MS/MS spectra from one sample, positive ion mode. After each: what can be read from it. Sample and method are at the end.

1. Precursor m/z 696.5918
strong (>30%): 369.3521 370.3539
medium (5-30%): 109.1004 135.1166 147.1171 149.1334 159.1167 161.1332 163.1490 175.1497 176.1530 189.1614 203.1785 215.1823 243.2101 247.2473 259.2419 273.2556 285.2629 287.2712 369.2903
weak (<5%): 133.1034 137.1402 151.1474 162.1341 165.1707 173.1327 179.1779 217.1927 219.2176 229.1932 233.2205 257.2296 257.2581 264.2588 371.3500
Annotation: C45H78NO4+; most likely C45H74O4 as [M+NH4]+. No structure assigned. Observed at 10.8 min.
Assigned peaks: 109.1004 C8H13+; 135.1166 C10H15+; 147.1171 C11H15+; 149.1334 C11H17+; 159.1167 C12H15+; 161.1332 C12H17+; 163.1490 C12H19+; 203.1785 C15H23+; 243.2101 C18H27+; 259.2419 C19H31+; 273.2556 C20H33+; 287.2712 C21H35+; 369.3521 C27H45+

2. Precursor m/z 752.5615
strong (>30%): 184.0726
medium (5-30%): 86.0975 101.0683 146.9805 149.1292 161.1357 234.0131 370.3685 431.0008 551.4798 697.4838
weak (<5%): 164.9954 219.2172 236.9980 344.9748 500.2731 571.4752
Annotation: Best ion formula, uncertain: C43H79NO7P+. Observed at 10.7 min.
Assigned peaks: 86.0975 C5H12N+; 164.9954 C4H6O5P+; 370.3685 C23H48NO2+; 500.2731 C25H43NO7P+

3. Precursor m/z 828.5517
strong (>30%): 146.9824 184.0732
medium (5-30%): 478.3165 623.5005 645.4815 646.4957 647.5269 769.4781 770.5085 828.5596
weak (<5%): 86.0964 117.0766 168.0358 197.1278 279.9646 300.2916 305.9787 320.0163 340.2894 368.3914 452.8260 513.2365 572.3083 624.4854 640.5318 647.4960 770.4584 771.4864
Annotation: Best ion formula, uncertain: C46H80NNaO8P+. Likely class: Glycerophospholipids. Observed at 10.3 min.
Assigned peaks: 146.9824 C2H5NaO4P+; 513.2365 C27H39NaO6P+; 769.4781 C43H71NaO8P+ (C3H9N lost); 771.4864 C43H73NaO8P+ (C3H7N lost)

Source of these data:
Acquired on: maXis
Study design: Blood samples from antibiotic-treated mice were profiled by mass spectrometry.
Method: maXis qTOF
Run type: blank
Dataset: Antibiotic Mice blood 2.11.19
